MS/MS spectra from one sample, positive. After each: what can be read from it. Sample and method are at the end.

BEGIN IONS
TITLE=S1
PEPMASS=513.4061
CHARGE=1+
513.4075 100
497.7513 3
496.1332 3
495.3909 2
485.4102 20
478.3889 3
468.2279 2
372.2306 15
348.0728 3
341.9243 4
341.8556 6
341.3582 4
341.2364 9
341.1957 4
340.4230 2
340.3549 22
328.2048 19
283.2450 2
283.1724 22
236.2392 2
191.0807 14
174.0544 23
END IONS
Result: Likely formula C32H52N2O3 ([M+H]+, ion C32H53N2O3+). This scan alone may not settle the call. Confidence 0.84. Retention time: 427 s.
Peak assignments: m/z 174.0544 C10H8NO2+; m/z 191.0807 C10H11N2O2+; m/z 328.2048 C21H28O3+•; m/z 340.3549 C22H46NO+; m/z 341.1957 C21H27NO3+•; m/z 341.2364 C22H31NO2+•; m/z 478.3889 C32H50N2O+•; m/z 485.4102 C31H53N2O2+ loss of CO; m/z 495.3909 C32H51N2O2+ loss of H2O; m/z 513.4075 C32H53N2O3+ precursor

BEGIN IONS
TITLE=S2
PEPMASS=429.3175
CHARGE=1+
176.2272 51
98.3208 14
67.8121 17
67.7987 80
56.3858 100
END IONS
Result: Ion formula probably C22H46NaO6+. This scan alone may not settle the call. Retention time: 430 s.

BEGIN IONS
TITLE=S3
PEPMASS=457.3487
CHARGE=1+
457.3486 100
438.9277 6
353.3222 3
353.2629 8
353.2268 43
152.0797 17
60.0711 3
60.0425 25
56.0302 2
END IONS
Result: Ion formula probably C24H50NaO6+. This scan alone may not settle the call. Retention time: 476 s.

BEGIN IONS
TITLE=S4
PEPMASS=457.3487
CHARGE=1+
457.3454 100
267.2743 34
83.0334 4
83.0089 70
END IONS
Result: Ion formula probably C24H50NaO6+. This scan alone may not settle the call. Retention time: 437 s.

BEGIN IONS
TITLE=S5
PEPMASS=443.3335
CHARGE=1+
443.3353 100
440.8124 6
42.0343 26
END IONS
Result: Ion formula probably C23H48NaO6+. This scan alone may not settle the call. Retention time: 497 s.

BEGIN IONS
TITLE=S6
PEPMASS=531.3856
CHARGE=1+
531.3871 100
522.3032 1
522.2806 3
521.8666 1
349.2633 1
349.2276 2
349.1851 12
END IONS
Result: Ion formula C27H56NaO8+; adduct and structure open. Another ion of the same compound would help confirm this. Retention time: 467 s.

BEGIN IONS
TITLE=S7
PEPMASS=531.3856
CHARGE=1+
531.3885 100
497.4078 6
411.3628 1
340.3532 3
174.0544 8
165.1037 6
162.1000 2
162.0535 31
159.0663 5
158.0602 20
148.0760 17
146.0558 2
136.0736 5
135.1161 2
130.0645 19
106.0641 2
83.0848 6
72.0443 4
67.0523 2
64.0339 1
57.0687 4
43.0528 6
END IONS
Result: Ion formula probably C27H56NaO8+. Another ion of the same compound would help confirm this. Retention time: 426 s.

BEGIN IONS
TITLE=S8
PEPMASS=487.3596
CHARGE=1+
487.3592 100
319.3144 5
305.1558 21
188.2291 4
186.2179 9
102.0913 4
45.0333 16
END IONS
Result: [M+Na]+ of C25H52O7; a weak lead is CCCCCCCCCCCCCOCCOCCOCCOCCOCCOCCO or something close to it. This scan alone may not settle the call. Confidence 0.50. Retention time: 502 s.
Ranked candidates for C25H52O7 [M+Na]+: CCCCCCCCCCCCCOCCOCCOCCOCCOCCOCCO: 0.50; CC(C)CCCCCCCCCCOCCOCCOCCOCCOCCOCCO: 0.03; something else: 0.47
Peak assignments: m/z 45.0333 C2H5O+; m/z 305.1558 C12H26NaO7+; m/z 487.3592 C25H52NaO7+ precursor

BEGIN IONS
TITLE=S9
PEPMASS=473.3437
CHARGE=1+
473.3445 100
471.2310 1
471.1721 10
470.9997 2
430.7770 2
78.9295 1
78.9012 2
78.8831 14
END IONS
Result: Ion formula probably C24H50NaO7+. This scan alone may not settle the call. Retention time: 493 s.

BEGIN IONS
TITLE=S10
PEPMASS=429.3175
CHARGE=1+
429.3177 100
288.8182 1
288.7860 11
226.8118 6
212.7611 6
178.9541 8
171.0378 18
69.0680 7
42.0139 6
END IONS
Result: Ion formula probably C22H46NaO6+. This scan alone may not settle the call. Retention time: 508 s.

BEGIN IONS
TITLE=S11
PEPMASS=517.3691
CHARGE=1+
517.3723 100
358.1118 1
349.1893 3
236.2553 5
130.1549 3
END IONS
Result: Ion formula probably C26H54NaO8+. This scan alone may not settle the call. Retention time: 455 s.

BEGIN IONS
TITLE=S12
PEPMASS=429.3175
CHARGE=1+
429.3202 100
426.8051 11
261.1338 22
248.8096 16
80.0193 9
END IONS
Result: Ion formula probably C22H46NaO6+. This scan alone may not settle the call. Retention time: 449 s.

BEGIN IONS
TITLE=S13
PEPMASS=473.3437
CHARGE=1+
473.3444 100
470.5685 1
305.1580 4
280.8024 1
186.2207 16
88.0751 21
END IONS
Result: Ion formula probably C24H50NaO7+. This scan alone may not settle the call. Retention time: 436 s.

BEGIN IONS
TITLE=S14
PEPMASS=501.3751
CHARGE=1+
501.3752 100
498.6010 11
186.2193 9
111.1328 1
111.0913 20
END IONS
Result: Ion formula probably C26H54NaO7+. This scan alone may not settle the call. Retention time: 447 s.

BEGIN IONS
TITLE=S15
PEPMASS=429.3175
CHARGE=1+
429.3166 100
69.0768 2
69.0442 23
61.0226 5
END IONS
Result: Ion formula probably C22H46NaO6+. This scan alone may not settle the call. Retention time: 479 s.

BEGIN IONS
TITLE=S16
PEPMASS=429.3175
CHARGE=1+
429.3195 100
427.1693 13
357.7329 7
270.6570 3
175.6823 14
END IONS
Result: Ion formula probably C22H46NaO6+. This scan alone may not settle the call. Retention time: 489 s.

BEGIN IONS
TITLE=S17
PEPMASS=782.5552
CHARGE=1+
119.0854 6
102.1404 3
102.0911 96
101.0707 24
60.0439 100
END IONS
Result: Small ions: 119.0854 C9H11+, 101.0707 C4H9N2O+, 60.0439 C2H6NO+. Retention time: 430 s.

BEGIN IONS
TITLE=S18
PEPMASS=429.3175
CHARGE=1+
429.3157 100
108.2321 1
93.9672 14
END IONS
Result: Ion formula probably C22H46NaO6+. This scan alone may not settle the call. Retention time: 516 s.

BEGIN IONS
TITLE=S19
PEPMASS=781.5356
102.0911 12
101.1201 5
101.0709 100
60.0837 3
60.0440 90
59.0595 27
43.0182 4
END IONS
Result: Small ions: 101.0709 C4H9N2O+, 60.0440 C2H6NO+, 59.0595 C2H7N2+. Retention time: 430 s.

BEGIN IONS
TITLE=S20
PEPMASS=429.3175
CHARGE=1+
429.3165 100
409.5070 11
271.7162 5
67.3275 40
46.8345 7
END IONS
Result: Ion formula probably C22H46NaO6+. This scan alone may not settle the call. Retention time: 477 s.

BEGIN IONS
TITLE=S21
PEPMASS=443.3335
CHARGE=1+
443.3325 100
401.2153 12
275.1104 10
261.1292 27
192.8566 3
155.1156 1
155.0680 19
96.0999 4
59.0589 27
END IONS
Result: Ion formula probably C23H48NaO6+. This scan alone may not settle the call. Retention time: 431 s.

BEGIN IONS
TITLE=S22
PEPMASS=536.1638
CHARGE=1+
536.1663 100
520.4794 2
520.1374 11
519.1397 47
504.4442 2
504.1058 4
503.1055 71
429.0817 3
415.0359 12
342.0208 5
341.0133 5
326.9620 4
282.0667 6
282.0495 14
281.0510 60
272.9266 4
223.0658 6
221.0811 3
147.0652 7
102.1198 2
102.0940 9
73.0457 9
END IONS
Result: Reads as siloxane background ion. Confidence 0.95. Retention time: 466 s.

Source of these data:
Organism or sample type: Thapsia garganica
Preparation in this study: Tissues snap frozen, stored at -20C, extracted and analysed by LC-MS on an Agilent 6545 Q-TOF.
Data set: Thapsia Chemical Defense
